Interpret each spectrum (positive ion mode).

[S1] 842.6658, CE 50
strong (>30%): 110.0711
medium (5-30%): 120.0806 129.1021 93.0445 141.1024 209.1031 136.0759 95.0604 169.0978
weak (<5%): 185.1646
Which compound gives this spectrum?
Low-mass fragments fit 141.1024 C7H13N2O+, 136.0759 C8H10NO+, 129.1021 C6H13N2O+, 120.0806 C8H10N+, 110.0711 C5H8N3+, 95.0604 C5H7N2+, 93.0445 C5H5N2+. Commonly read as 120.0806 (phenylalanine immonium), 110.0711 (histidine immonium), though other structures fit. No confident formula. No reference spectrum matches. The spectrum may be mixed. It comes off at 16.0 min.

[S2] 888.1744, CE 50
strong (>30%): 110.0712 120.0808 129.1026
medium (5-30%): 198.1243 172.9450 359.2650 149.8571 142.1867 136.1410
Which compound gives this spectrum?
Low-mass fragments fit 129.1026 C6H13N2O+, 120.0808 C8H10N+, 110.0712 C5H8N3+. Commonly read as 120.0808 (phenylalanine immonium), 110.0712 (histidine immonium), though other structures fit. No confident formula. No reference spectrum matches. The spectrum may be mixed. It comes off at 16.0 min.

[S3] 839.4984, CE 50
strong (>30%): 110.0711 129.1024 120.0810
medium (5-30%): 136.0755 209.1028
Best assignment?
Low-mass fragments fit 136.0755 C8H10NO+, 129.1024 C6H13N2O+, 120.0810 C8H10N+, 110.0711 C5H8N3+. Commonly read as 136.0755 (tyrosine immonium), 120.0810 (phenylalanine immonium), 110.0711 (histidine immonium), though other structures fit. No confident formula. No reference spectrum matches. It comes off at 16.0 min.

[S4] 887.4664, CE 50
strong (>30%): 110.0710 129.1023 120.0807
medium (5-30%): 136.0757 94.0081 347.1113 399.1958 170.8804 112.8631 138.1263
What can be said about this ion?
[M+H]+ of C47H58N12O6; probably Examorelin, Cc1[nH]c2ccccc2c1CC(NC(=O)C(N)Cc1cnc[nH]1)C(=O)NC(C)C(=O)NC(Cc1c[nH]c2ccccc12)C(=O)NC(Cc1ccccc1)C(=O)NC(CCCCN)C(N)=O or a near isomer. This scan alone may not settle the call. Estimated probability 0.76. The spectrum may be mixed. It comes off at 16.0 min.
Peaks: 110.0710 = C5H8N3+ | 120.0807 = C8H10N+ | 129.1023 = C6H13N2O+ | 136.0757 = C8H10NO+ | 347.1113 = C15H11N10O+ | 399.1958 = C27H27O3+
Candidates for C47H58N12O6 [M+H]+, with the chance of each: Examorelin, Cc1[nH]c2ccccc2c1CC(NC(=O)C(N)Cc1cnc[nH]1)C(=O)NC(C)C(=O)NC(Cc1c[nH]c2ccccc12)C(=O)NC(Cc1ccccc1)C(=O)NC(CCCCN)C(N)=O (0.76) | not listed (0.24)

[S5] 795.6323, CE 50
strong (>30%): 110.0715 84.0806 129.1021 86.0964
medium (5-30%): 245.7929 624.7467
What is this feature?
Low-mass fragments fit 129.1021 C6H13N2O+, 110.0715 C5H8N3+, 86.0964 C5H12N+, 84.0806 C5H10N+. Commonly read as 110.0715 (histidine immonium), 86.0964 (leucine or isoleucine immonium), 84.0806 (lysine or pipecolate immonium), though other structures fit. No confident formula. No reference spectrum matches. The spectrum may be mixed. It comes off at 16.0 min.

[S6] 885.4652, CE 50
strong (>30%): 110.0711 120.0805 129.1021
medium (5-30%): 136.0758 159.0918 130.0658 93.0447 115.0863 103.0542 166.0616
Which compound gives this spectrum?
Low-mass fragments fit 159.0918 C10H11N2+, 136.0758 C8H10NO+, 129.1021 C6H13N2O+, 120.0805 C8H10N+, 115.0863 C5H11N2O+, 110.0711 C5H8N3+, 103.0542 C8H7+, 93.0447 C5H5N2+. Commonly read as 136.0758 (tyrosine immonium), 120.0805 (phenylalanine immonium), 110.0711 (histidine immonium), though other structures fit. No confident formula. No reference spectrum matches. The spectrum may be mixed. It comes off at 16.0 min.

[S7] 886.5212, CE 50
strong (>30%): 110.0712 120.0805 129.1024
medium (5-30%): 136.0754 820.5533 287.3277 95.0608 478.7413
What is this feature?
Low-mass fragments fit 136.0754 C8H10NO+, 129.1024 C6H13N2O+, 120.0805 C8H10N+, 110.0712 C5H8N3+. Commonly read as 120.0805 (phenylalanine immonium), 110.0712 (histidine immonium), though other structures fit. No confident formula. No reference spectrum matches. The spectrum may be mixed. It comes off at 16.0 min.

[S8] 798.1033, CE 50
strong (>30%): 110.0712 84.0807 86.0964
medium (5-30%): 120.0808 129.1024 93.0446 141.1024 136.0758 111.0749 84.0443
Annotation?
Low-mass fragments fit 141.1024 C7H13N2O+, 136.0758 C8H10NO+, 129.1024 C6H13N2O+, 120.0808 C8H10N+, 110.0712 C5H8N3+, 93.0446 C5H5N2+, 86.0964 C5H12N+, 84.0807 C5H10N+, 84.0443 C4H6NO+. Commonly read as 120.0808 (phenylalanine immonium), 110.0712 (histidine immonium), 86.0964 (leucine or isoleucine immonium), though other structures fit. No confident formula. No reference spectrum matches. The spectrum may be mixed. It comes off at 16.0 min.

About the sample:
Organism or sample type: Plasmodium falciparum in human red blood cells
Mass spectrometer: Thermo Orbitrap Exploris 240
Material: red blood cells
Time: 8 h
Health: infected
Dose: 41 µM
Strain: PfD7-GFP
Sample: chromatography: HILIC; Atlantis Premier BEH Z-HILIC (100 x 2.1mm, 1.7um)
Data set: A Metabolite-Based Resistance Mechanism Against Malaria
